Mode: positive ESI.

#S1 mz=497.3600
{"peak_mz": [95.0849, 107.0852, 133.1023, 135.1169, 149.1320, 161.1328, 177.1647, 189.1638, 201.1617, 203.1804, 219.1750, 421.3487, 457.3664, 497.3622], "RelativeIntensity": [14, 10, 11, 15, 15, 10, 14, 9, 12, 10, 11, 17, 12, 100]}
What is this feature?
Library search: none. Ranked ion formulas (unconfirmed): C30H50NaO4+ (75% of fragment height). Fragments with one fitting formula: 161.1328 C12H17+, 149.1320 C11H17+, 135.1169 C10H15+, 107.0852 C8H11+. Eluted at 6.4 min.

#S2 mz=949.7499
{"peak_mz": [135.1176, 189.1652, 193.1597, 203.1794, 207.1765, 219.1752, 263.2003, 399.3273, 421.3477, 439.3584, 440.3613, 457.3677, 458.3738, 459.3722], "RelativeIntensity": [8, 7, 8, 7, 6, 7, 9, 6, 23, 38, 9, 100, 37, 6], "annotation": ["C10H15+", "", "C13H21O+", "C15H23+", "", "C15H23O+", "C17H27O2+", "C27H43O2+", "C30H45O+", "C30H47O2+", "", "C30H49O3+", "", ""]}
Identity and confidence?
Tentative composition C60H101O8+. (p = 0.75). Eluted at 6.4 min.

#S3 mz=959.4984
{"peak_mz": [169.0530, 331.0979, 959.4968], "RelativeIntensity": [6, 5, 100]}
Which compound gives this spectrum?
Composition C49H76NaO17+; not identified further. Another ion of the same compound would help confirm this. Eluted at 6.6 min.

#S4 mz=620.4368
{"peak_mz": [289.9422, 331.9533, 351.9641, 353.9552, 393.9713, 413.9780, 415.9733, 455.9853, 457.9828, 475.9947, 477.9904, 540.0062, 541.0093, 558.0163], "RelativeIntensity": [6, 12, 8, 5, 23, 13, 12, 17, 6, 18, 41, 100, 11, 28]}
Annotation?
Tentative composition C32H62NO10+. This spectrum alone may not be enough to confirm it. Some main peaks are unassigned, so the spectrum may be mixed. Eluted at 6.7 min.

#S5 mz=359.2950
{"peak_mz": [81.0693, 95.0854, 107.0864, 109.1012, 119.0873, 121.1004, 133.1018, 135.1171, 149.1331, 159.1188, 161.1338, 163.1477, 177.1265, 359.2955], "RelativeIntensity": [29, 44, 43, 22, 17, 35, 20, 100, 58, 17, 21, 38, 17, 22], "annotation": ["C6H9+", "C7H11+", "C8H11+", "C8H13+", "", "C9H13+", "C10H13+", "C10H15+", "C11H17+", "", "", "C12H19+", "", "C24H39O2+ precursor"]}
What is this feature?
Tentatively Lithocholic acid, CC(CCC(=O)O)C1CCC2C3CCC4CC(O)CCC4(C)C3CCC12C (C24H40O3, [M+H-H2O]+). Class: Steroids and steroid derivatives. (p = 0.59). Eluted at 7.0 min.
Candidates for C24H40O3 [M+H-H2O]+, with the chance of each: Lithocholic acid, CC(CCC(=O)O)C1CCC2C3CCC4CC(O)CCC4(C)C3CCC12C (59%) | CC(CCC(=O)O)C1CCC2C3CCC4CCCC(O)C4(C)C3CCC12C (4%) | 7alpha-Hydroxy-5beta-cholan-24-oic Acid, CC(CCC(=O)O)C1CCC2C3C(O)CC4CCCCC4(C)C3CCC12C (3%) | other (34%)

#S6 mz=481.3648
{"peak_mz": [135.1167, 149.1326, 161.1335, 163.1482, 175.1494, 189.1634, 203.1786, 215.1793, 221.1898, 229.1938, 247.2060, 423.3641, 441.3740, 481.3644], "RelativeIntensity": [41, 26, 36, 54, 36, 35, 52, 36, 35, 39, 30, 66, 36, 100], "annotation": ["C10H15+", "C11H17+", "C12H17+", "C12H19+", "", "C14H21+", "", "C16H23+", "C15H25O+", "", "C17H27O+", "C30H47O+ (loss of H3NaO2)", "C30H49O2+ (loss of HNaO)", "C30H50NaO3+ precursor"]}
Which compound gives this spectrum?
Ion C30H50NaO3+, likely [M+Na]+ of C30H50O3; structure open. (p = 0.86). Eluted at 7.3 min.

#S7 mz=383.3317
{"peak_mz": [107.0859, 121.1016, 133.1021, 149.1334, 161.1324, 163.1484, 175.1485, 177.1657, 201.1633, 203.1794, 215.1786, 229.1962, 365.3180, 383.3335], "RelativeIntensity": [32, 41, 34, 29, 41, 100, 42, 22, 35, 25, 34, 22, 32, 22], "annotation": ["C8H11+", "C9H13+", "C10H13+", "C11H17+", "C12H17+", "C12H19+", "C13H19+", "", "C15H21+", "C15H23+", "", "C17H25+", "", "C27H43O+ precursor"]}
Best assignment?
Ion C27H43O+, likely [M+H]+ of C27H42O; structure open. Class: Steroids and steroid derivatives. (p = 0.79). Eluted at 7.3 min.

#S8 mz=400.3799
{"peak_mz": [115.9642, 117.9611, 133.9750, 174.0890, 175.0973, 188.1062, 228.1345, 303.1546, 311.2942, 312.3010, 332.1652, 373.1912, 388.2172], "RelativeIntensity": [8, 7, 6, 8, 5, 12, 10, 5, 100, 21, 5, 9, 4], "annotation": ["", "", "", "", "", "", "", "", "C20H39O2+ (loss of C4H11NO)", "", "", "", ""]}
What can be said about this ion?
Composition C24H50NO3+; not identified further. This scan alone may not settle the call. (p = 0.97). Eluted at 7.6 min.

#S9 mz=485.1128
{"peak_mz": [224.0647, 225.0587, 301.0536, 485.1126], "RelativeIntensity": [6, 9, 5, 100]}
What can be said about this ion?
Reads as siloxane background ion. This scan alone may not settle the call. (p = 0.93). Eluted at 7.7 min.

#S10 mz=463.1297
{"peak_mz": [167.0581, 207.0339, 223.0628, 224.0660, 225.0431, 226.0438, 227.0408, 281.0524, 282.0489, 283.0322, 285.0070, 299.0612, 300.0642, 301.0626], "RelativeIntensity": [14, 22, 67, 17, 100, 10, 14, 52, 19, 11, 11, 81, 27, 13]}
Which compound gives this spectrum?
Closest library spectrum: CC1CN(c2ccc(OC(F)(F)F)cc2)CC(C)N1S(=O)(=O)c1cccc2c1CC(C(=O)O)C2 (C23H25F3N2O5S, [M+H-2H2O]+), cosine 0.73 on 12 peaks; too weak to name it. No confident formula. Eluted at 7.7 min.

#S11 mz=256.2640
{"peak_mz": [102.0907, 116.1064, 117.9609, 158.1485, 256.2641], "RelativeIntensity": [11, 4, 4, 4, 100], "annotation": ["C5H12NO+", "C6H14NO+", "", "", "C16H34NO+ precursor"]}
Best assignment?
Ion C16H34NO+, likely [M+H]+ of C16H33NO; structure open. (p = 0.75). Eluted at 7.8 min.
Candidates for C16H33NO [M+H]+, with the chance of each: N-(9-methyldecyl)pentanamide, CCCCC(=O)NCCCCCCCCC(C)C (19%) | N-undecylpentanamide, CCCCCCCCCCCNC(=O)CCCC (11%) | Palmitamide, CCCCCCCCCCCCCCCC(N)=O (5%) | other (65%)

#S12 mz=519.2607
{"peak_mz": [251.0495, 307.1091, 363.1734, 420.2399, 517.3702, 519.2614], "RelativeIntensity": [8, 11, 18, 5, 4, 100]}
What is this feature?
Tentative composition C32H36N2NaO3+. Another ion of the same compound would help confirm this. (p = 0.62). Eluted at 8.2 min.

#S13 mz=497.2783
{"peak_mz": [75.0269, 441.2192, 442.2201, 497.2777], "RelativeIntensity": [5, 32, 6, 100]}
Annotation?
Tentative composition C28H43NaO4P+. Another ion of the same compound would help confirm this. Eluted at 8.3 min.

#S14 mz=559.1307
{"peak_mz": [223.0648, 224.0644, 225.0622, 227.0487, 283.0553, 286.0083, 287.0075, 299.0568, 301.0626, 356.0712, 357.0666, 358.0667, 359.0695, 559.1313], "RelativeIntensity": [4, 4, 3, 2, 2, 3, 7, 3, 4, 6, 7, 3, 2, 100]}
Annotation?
Reads as siloxane background ion. This scan alone may not settle the call. (p = 0.87). Eluted at 8.4 min.

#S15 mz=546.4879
{"peak_mz": [381.2996, 528.4775, 546.4887], "RelativeIntensity": [15, 31, 100], "annotation": ["", "C35H62NO2+ (loss of H2O)", "C35H64NO3+ precursor"]}
Best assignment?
Composition C35H64NO3+; not identified further. This scan alone may not settle the call. (p = 0.97). Eluted at 8.6 min.

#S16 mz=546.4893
{"peak_mz": [381.2913, 528.4784, 546.4884], "RelativeIntensity": [11, 31, 100], "annotation": ["", "C35H62NO2+ (loss of H2O)", "C35H64NO3+ precursor"]}
Which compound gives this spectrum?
Composition C35H64NO3+; not identified further. This scan alone may not settle the call. (p = 0.97). Eluted at 8.6 min.

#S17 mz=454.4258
{"peak_mz": [93.0701, 121.1007, 138.1278, 166.1229, 167.1260, 184.1329, 185.1365, 268.3009, 270.3156, 271.3191, 408.4211, 409.4227, 436.4159, 437.4171], "RelativeIntensity": [8, 10, 68, 74, 8, 45, 8, 20, 100, 22, 27, 10, 25, 8], "annotation": ["C7H9+", "C9H13+", "C9H16N+", "C10H16NO+", "", "C10H18NO2+", "", "C18H38N+", "C18H40N+", "", "C27H54NO+ (loss of CH2O2)", "", "C28H54NO2+ (loss of H2O)", ""]}
What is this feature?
[M+H]+ of C28H55NO3; a weak lead is 10-(octadecylamino)-10-oxodecanoic acid, CCCCCCCCCCCCCCCCCCNC(=O)CCCCCCCCC(=O)O or something close to it. Class: Fatty Acyls. (p = 0.69). Eluted at 9.2 min.
Candidates for C28H55NO3 [M+H]+, with the chance of each: 10-(octadecylamino)-10-oxodecanoic acid, CCCCCCCCCCCCCCCCCCNC(=O)CCCCCCCCC(=O)O (69%) | other (31%)

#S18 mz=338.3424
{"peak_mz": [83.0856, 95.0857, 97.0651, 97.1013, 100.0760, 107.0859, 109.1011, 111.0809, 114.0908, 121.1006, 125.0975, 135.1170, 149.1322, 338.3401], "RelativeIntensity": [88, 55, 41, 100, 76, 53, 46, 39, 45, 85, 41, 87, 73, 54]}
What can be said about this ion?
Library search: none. Ranked ion formulas (unconfirmed): C22H44NO+ (73% of fragment height). Top candidate: [M+H]+ of C22H43NO. If C22H44NO+: fragments: 149.1322 C11H17+, 135.1170 C10H15+, 121.1006 C9H13+, 114.0908 C6H12NO+, 111.0809 C7H11O+, 109.1011 C8H13+, 107.0859 C8H11+, 100.0760 C5H10NO+, 97.1013 C7H13+, 97.0651 C6H9O+, 95.0857 C7H11+, 83.0856 C6H11+. Eluted at 9.2 min.

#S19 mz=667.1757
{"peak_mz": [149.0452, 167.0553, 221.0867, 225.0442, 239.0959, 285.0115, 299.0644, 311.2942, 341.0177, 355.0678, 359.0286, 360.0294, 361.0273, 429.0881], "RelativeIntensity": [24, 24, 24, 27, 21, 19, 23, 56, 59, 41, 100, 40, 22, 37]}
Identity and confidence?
Reads as siloxane background ion. (p = 0.95). Eluted at 9.5 min.

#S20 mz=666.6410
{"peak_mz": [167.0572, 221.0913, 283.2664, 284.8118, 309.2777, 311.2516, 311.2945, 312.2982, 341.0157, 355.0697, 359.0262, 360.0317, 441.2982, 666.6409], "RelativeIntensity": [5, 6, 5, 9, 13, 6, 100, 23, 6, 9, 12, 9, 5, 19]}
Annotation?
Reads as siloxane background ion. This scan alone may not settle the call. (p = 0.93). Eluted at 9.6 min.

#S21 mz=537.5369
{"peak_mz": [253.1063, 267.0006, 281.2961, 282.2801, 283.2845, 299.3070, 319.7988, 336.7986, 355.0700, 363.7890, 426.8007, 453.7814, 535.3239, 537.5386], "RelativeIntensity": [5, 6, 26, 100, 27, 22, 8, 8, 8, 8, 6, 9, 6, 5], "annotation": ["", "", "C18H37N2+", "C18H36NO+", "", "C18H39N2O+", "", "", "", "", "", "", "", "C34H69N2O2+ precursor"]}
Identity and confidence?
[M+H]+ of C34H68N2O2; a weak lead is N-[2-(hexadecanoylamino)ethyl]hexadecanamide, CCCCCCCCCCCCCCCC(=O)NCCNC(=O)CCCCCCCCCCCCCCC or something close to it. Class: Fatty Acyls. This scan alone may not settle the call. (p = 0.68). Eluted at 9.6 min.
Candidates for C34H68N2O2 [M+H]+, with the chance of each: N-[2-(hexadecanoylamino)ethyl]hexadecanamide, CCCCCCCCCCCCCCCC(=O)NCCNC(=O)CCCCCCCCCCCCCCC (68%) | other (32%)

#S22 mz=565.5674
{"peak_mz": [281.2957, 282.2798, 283.2827, 284.2891, 299.3060, 300.3087, 309.3267, 310.3113, 311.3144, 312.3169, 327.3370, 328.3397, 565.5668], "RelativeIntensity": [18, 100, 22, 2, 22, 4, 18, 98, 22, 3, 23, 5, 8], "annotation": ["C18H37N2+", "C18H36NO+", "", "", "C18H39N2O+", "", "C20H41N2+", "C20H40NO+", "", "", "C20H43N2O+", "", "C36H73N2O2+ precursor"]}
Identity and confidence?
Likely N-[2-(hexadecanoylamino)ethyl]octadecanamide, CCCCCCCCCCCCCCCCCC(=O)NCCNC(=O)CCCCCCCCCCCCCCC or a close isomer (C36H72N2O2, [M+H]+). Class: Fatty Acyls. (p = 0.73). Eluted at 9.9 min.
Candidates for C36H72N2O2 [M+H]+, with the chance of each: N-[2-(hexadecanoylamino)ethyl]octadecanamide, CCCCCCCCCCCCCCCCCC(=O)NCCNC(=O)CCCCCCCCCCCCCCC (73%) | other (27%)

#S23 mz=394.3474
{"peak_mz": [134.0974, 322.2523, 323.2533, 394.3469], "RelativeIntensity": [13, 8, 5, 100], "annotation": ["C9H12N+", "C23H32N+ (loss of C5H12)", "", "C28H44N+ precursor"]}
Annotation?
Likely DODPA, CC(C)(C)CC(C)(C)c1ccc(Nc2ccc(C(C)(C)CC(C)(C)C)cc2)cc1 or a close isomer (C28H43N, [M+H]+). Class: Benzene and substituted derivatives. This scan alone may not settle the call. (p = 0.74). Eluted at 9.9 min.
Candidates for C28H43N [M+H]+, with the chance of each: DODPA, CC(C)(C)CC(C)(C)c1ccc(Nc2ccc(C(C)(C)CC(C)(C)C)cc2)cc1 (43%) | CCCCCC(C)(C)c1ccc(Nc2ccc(C(C)(C)CCCCC)cc2)cc1 (9%) | CCCC(C)C(C)(C)c1ccc(Nc2ccc(C(C)(C)C(C)CCC)cc2)cc1 (3%) | other (45%)

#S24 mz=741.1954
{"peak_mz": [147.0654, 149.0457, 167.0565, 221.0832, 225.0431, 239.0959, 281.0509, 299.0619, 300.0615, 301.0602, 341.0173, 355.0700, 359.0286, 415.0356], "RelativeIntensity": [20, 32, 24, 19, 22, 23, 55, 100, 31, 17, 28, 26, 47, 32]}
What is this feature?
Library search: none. No confident formula. Fragments with one fitting formula: 167.0565 C6H7N4O2+, 149.0457 C6H5N4O+, 147.0654 C6H11O4+. Eluted at 9.9 min.

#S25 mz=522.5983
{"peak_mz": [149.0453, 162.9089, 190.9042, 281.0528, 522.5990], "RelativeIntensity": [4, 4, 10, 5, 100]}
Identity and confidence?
Tentative composition C36H76N+. Eluted at 9.9 min.

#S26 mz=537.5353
{"peak_mz": [281.2953, 282.2795, 283.2830, 285.0114, 299.3047, 300.3125, 318.7948, 336.8055, 355.0708, 363.7877, 365.1667, 381.7943, 408.7865, 426.8009], "RelativeIntensity": [23, 100, 23, 8, 18, 9, 7, 9, 6, 7, 7, 6, 11, 7], "annotation": ["C18H37N2+", "C18H36NO+", "", "", "", "", "", "", "", "", "", "", "", ""]}
Which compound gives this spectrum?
[M+H]+ of C34H68N2O2; a weak lead is N-[2-(hexadecanoylamino)ethyl]hexadecanamide, CCCCCCCCCCCCCCCC(=O)NCCNC(=O)CCCCCCCCCCCCCCC or something close to it. Class: Fatty Acyls. (p = 0.64). Eluted at 10.1 min.
Candidates for C34H68N2O2 [M+H]+, with the chance of each: N-[2-(hexadecanoylamino)ethyl]hexadecanamide, CCCCCCCCCCCCCCCC(=O)NCCNC(=O)CCCCCCCCCCCCCCC (64%) | other (36%)

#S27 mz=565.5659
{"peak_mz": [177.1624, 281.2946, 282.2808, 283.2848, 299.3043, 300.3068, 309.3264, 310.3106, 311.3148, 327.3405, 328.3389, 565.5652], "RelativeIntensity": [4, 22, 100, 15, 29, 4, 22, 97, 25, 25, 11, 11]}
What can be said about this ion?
Composition C36H73N2O2+; not identified further. Eluted at 10.4 min.

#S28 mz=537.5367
{"peak_mz": [280.8640, 281.2936, 282.2787, 283.2818, 299.3058, 300.3071, 318.7917, 355.0706, 363.1721, 363.7936, 381.8032, 408.7834, 426.8003, 453.7857], "RelativeIntensity": [6, 11, 100, 19, 22, 7, 15, 9, 6, 16, 13, 13, 7, 11], "annotation": ["", "", "C18H36NO+", "", "C18H39N2O+", "", "", "", "", "", "", "", "", ""]}
Identity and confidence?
[M+H]+ of C34H68N2O2; a weak lead is N-[2-(hexadecanoylamino)ethyl]hexadecanamide, CCCCCCCCCCCCCCCC(=O)NCCNC(=O)CCCCCCCCCCCCCCC or something close to it. Class: Fatty Acyls. (p = 0.63). Eluted at 10.6 min.
Candidates for C34H68N2O2 [M+H]+, with the chance of each: N-[2-(hexadecanoylamino)ethyl]hexadecanamide, CCCCCCCCCCCCCCCC(=O)NCCNC(=O)CCCCCCCCCCCCCCC (63%) | other (37%)

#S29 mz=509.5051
{"peak_mz": [226.2160, 243.2439, 253.2643, 254.2479, 255.2519, 271.2735, 281.2956, 282.2801, 283.2830, 299.3057, 300.3107, 310.3125, 316.7985, 509.5075], "RelativeIntensity": [16, 3, 14, 100, 18, 14, 12, 95, 18, 17, 4, 17, 3, 4], "annotation": ["C14H28NO+", "", "C16H33N2+", "C16H32NO+", "", "", "C18H37N2+", "C18H36NO+", "", "C18H39N2O+", "", "", "", "C32H65N2O2+ precursor"]}
What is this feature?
[M+H]+ of C32H64N2O2; a weak lead is N-[2-(tetradecanoylamino)ethyl]hexadecanamide, CCCCCCCCCCCCCCCC(=O)NCCNC(=O)CCCCCCCCCCCCC or something close to it. (p = 0.50). Eluted at 10.6 min.
Candidates for C32H64N2O2 [M+H]+, with the chance of each: N-[2-(tetradecanoylamino)ethyl]hexadecanamide, CCCCCCCCCCCCCCCC(=O)NCCNC(=O)CCCCCCCCCCCCC (50%) | other (50%)

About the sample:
Source: Acinonyx jubatus
MS platform: maXis
Preparation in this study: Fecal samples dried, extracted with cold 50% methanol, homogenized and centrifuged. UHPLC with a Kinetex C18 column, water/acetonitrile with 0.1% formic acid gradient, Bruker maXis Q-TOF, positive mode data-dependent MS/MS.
Sample metadata: extract: 50% methanol; material: feces; method: C18 UHPLC, maXis Q-TOF, positive mode; treatment: beef-only diet
Data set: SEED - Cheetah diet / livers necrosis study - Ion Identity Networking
